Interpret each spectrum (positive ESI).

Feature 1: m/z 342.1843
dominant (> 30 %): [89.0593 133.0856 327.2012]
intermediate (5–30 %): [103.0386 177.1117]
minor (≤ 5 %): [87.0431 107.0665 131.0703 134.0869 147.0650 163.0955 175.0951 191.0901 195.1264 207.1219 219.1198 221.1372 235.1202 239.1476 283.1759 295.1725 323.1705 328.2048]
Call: Likely magnesium adduct ion: MgC18H28N3S+. RT 2.4 min.

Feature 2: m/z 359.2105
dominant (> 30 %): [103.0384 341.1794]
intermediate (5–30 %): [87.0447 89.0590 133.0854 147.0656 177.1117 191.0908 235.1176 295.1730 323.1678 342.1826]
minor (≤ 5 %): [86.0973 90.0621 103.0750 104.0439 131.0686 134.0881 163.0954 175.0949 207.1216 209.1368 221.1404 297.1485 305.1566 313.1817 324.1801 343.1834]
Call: Likely magnesium adduct ion: MgC17H35O4S+. RT 2.4 min.

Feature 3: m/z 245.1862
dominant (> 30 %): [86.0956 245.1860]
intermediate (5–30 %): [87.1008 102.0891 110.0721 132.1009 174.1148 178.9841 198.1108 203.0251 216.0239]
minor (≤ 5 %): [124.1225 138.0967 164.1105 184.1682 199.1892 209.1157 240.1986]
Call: Tentatively Leucylleucine, CC(C)CC(N)C(=O)NC(CC(C)C)C(=O)O or a related isomer (C12H24N2O3, [M+H]+). Class: Carboxylic acids and derivatives. A better scan would help confirm this. RT 2.4 min.
Annotated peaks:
245.1860 precursor
132.1009 C6H14NO2+
86.0956 C5H12N+
Candidates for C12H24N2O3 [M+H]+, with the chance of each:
Leucylleucine, CC(C)CC(N)C(=O)NC(CC(C)C)C(=O)O: 0.20
H-Leu-Ile-OH, CCC(C)C(NC(=O)C(N)CC(C)C)C(=O)O: 0.08
other: 0.72

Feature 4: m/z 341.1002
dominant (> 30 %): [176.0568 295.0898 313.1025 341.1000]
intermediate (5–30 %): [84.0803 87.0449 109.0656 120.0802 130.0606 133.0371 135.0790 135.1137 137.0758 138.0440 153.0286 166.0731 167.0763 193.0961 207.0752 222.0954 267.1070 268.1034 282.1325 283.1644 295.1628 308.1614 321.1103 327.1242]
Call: Best ion formula, uncertain: C15H13N6O4+. A better scan would help confirm this. RT 2.3 min.

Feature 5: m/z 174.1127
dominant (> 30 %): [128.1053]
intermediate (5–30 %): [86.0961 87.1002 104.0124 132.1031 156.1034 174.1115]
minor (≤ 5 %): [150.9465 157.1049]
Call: Ion formula C8H16NO3+; adduct and structure open. A better scan would help confirm this. RT 2.5 min.

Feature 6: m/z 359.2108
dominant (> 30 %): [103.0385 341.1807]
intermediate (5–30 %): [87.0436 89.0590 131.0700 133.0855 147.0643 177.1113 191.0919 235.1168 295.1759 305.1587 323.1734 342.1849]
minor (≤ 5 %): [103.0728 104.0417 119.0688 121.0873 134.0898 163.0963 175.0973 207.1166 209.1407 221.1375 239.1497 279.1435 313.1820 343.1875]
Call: Likely magnesium adduct ion: MgC17H35O4S+. RT 2.4 min.

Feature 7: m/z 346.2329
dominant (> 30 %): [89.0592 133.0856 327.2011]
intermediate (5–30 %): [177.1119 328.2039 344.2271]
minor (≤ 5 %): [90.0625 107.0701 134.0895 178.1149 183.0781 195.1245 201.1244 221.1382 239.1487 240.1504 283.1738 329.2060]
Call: Small ions: 133.0856 C6H13O3+, 89.0592 C4H9O2+. Commonly read as 133.0856 (polyethylene glycol unit), 89.0592 (polyethylene glycol unit), though other structures fit. RT 2.4 min.

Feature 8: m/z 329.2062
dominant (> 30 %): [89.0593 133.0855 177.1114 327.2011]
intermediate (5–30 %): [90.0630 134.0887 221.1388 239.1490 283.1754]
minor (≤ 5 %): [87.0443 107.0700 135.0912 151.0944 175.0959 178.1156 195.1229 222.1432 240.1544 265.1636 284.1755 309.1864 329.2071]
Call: Small ions: 133.0855 C6H13O3+, 89.0593 C4H9O2+. Commonly read as 133.0855 (polyethylene glycol unit), 89.0593 (polyethylene glycol unit), though other structures fit. RT 2.4 min.

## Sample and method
Species: Homo sapiens
MS platform: maXis impact HD
Study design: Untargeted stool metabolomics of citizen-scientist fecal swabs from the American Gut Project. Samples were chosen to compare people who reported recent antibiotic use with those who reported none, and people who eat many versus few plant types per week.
Material: stool (fecal swab)
Method: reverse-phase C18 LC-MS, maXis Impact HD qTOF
Extract: 90% ethanol-water
Title: American Gut Phase 1 - Metabolomics
